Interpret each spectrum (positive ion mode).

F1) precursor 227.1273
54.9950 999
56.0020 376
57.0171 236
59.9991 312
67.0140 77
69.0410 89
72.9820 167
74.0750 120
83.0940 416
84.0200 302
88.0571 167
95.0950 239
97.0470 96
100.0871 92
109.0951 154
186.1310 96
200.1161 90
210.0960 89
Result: Tentative composition C12H19O4+. This scan alone may not settle the call. Much of the strong signal is not assigned to this ion. tR 34.5 min.

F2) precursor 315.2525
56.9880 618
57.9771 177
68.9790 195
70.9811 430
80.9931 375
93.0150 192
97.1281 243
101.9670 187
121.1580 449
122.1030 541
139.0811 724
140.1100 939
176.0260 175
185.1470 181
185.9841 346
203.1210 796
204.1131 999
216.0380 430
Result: Tentative composition C18H35O4+. This scan alone may not settle the call. Much of the strong signal is not assigned to this ion. tR 34.5 min.

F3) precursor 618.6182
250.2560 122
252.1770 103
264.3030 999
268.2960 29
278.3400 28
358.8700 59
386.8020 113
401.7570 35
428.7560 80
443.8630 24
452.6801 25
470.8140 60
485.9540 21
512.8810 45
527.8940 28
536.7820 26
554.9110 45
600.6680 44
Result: Tentative composition C41H80NO2+. Much of the strong signal is not assigned to this ion. tR 34.5 min.

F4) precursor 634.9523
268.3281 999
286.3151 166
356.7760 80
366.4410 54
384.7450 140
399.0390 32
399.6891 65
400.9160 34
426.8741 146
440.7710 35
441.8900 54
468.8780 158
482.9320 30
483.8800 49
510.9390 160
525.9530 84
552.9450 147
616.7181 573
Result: Likely inorganic or metal-containing ion. (p = 0.65). tR 34.5 min.

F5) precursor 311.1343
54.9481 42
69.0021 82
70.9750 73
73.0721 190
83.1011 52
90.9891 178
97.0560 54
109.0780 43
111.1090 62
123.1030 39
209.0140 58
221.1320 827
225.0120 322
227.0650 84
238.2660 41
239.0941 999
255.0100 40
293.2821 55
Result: Likely siloxane background ion. This scan alone may not settle the call. (p = 0.93). tR 34.5 min.

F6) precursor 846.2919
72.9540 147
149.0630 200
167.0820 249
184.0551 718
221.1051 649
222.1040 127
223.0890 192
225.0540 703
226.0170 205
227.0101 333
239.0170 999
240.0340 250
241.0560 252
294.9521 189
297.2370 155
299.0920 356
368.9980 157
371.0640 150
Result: Likely siloxane background ion. This scan alone may not settle the call. (p = 0.93). tR 34.5 min.

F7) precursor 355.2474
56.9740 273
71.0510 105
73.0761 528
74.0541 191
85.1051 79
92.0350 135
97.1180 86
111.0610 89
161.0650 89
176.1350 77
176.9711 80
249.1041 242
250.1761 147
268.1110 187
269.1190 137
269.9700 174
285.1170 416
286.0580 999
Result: No confident match or formula. tR 34.5 min.

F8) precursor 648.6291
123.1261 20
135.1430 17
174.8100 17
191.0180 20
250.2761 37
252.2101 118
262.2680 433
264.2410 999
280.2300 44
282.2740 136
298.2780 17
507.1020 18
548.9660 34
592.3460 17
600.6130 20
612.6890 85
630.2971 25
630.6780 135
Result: Tentative composition C42H82NO3+. This scan alone may not settle the call. tR 34.5 min.

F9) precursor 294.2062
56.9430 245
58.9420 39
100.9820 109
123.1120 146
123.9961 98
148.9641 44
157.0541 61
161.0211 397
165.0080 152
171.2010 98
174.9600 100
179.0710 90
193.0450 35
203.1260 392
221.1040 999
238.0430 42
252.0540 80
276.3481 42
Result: Tentative composition C17H28NO3+. Much of the strong signal is not assigned to this ion. tR 34.5 min.

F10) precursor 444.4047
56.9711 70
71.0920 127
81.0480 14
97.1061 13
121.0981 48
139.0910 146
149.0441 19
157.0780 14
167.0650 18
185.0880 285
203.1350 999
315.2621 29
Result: Composition C26H54NO4+; not identified further. This scan alone may not settle the call. Much of the strong signal is not assigned to this ion. tR 34.5 min.

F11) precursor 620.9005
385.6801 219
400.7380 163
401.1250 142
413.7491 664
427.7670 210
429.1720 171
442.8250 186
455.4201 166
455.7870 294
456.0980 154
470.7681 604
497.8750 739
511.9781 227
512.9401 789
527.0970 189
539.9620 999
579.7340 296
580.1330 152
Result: Likely inorganic or metal-containing ion. (p = 0.65). tR 34.4 min.

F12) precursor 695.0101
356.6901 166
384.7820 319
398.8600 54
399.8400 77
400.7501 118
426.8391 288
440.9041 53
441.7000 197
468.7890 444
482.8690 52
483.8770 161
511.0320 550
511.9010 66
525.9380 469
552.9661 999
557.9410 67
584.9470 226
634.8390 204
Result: Likely inorganic or metal-containing ion. (p = 0.65). tR 34.5 min.

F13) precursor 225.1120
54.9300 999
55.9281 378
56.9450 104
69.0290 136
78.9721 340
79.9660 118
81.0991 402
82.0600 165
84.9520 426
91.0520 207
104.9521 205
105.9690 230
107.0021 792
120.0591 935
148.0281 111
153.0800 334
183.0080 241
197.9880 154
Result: Composition C12H17O4+; not identified further. This scan alone may not settle the call. Much of the strong signal is not assigned to this ion. tR 34.5 min.

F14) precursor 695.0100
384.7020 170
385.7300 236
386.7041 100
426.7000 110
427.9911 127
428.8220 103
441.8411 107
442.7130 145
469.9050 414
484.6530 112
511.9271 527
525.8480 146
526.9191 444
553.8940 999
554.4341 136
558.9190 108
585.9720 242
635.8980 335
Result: Likely inorganic or metal-containing ion. (p = 0.65). tR 34.5 min.

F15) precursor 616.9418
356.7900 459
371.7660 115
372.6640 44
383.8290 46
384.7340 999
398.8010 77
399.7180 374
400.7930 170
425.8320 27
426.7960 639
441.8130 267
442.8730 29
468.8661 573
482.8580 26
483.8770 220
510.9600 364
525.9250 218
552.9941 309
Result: Likely inorganic or metal-containing ion. (p = 0.65). tR 34.5 min.

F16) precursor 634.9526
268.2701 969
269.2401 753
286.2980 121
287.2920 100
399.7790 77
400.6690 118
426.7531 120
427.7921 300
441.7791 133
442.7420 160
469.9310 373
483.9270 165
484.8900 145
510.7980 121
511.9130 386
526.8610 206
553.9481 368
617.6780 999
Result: Likely inorganic or metal-containing ion. (p = 0.65). tR 34.5 min.

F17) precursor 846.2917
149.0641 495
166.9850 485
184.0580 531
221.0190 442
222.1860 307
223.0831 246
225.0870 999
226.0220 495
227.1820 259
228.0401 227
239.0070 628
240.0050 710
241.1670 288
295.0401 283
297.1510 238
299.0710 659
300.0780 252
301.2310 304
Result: Likely siloxane background ion. This scan alone may not settle the call. (p = 0.93). tR 34.5 min.

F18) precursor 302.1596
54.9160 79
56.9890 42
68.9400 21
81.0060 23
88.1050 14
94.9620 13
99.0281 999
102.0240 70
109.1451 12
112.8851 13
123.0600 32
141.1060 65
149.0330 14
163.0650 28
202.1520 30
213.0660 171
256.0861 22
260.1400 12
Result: Composition C14H24NO6+; not identified further. This scan alone may not settle the call. tR 34.5 min.

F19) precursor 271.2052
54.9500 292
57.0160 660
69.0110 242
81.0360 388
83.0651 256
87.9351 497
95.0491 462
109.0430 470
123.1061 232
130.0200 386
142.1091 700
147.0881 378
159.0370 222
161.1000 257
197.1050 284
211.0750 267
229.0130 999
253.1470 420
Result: No confident match or formula. tR 34.5 min.

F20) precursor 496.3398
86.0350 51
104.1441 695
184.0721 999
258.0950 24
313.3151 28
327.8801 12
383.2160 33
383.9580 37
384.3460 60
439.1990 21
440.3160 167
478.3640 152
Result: Tentative composition C24H51NO7P+. tR 34.5 min.

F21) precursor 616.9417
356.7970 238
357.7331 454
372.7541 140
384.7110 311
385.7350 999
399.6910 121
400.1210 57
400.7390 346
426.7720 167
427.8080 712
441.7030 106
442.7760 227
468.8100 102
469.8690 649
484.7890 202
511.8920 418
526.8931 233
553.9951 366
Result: Likely inorganic or metal-containing ion. (p = 0.65). tR 34.5 min.

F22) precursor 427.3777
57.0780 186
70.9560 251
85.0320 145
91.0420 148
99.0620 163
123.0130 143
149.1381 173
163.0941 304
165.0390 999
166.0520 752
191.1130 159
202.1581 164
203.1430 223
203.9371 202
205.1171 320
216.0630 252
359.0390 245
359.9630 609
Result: Tentative composition C26H51O4+. This scan alone may not settle the call. Much of the strong signal is not assigned to this ion. tR 34.5 min.

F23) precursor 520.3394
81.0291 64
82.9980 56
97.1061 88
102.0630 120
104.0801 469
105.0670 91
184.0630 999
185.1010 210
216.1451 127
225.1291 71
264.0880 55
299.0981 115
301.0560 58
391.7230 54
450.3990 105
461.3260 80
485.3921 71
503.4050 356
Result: Tentative composition C26H51NO7P+. This scan alone may not settle the call. Much of the strong signal is not assigned to this ion. tR 34.5 min.

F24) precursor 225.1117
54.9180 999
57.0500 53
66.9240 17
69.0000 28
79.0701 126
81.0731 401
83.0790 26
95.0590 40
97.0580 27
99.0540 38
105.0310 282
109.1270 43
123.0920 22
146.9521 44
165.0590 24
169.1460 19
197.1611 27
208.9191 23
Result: Composition C12H17O4+; not identified further. This scan alone may not settle the call. Much of the strong signal is not assigned to this ion. tR 34.5 min.

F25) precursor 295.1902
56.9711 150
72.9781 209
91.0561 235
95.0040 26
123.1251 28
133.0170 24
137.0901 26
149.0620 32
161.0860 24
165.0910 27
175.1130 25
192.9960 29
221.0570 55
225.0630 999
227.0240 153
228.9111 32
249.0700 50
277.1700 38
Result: Likely siloxane background ion. This scan alone may not settle the call. (p = 0.93). tR 34.5 min.

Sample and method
Organism or sample type: Homo sapiens
Instrument: Orbitrap Eclipse
Material: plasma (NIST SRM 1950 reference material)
Method: MS/MS in quadrupole linear ion trap
Title: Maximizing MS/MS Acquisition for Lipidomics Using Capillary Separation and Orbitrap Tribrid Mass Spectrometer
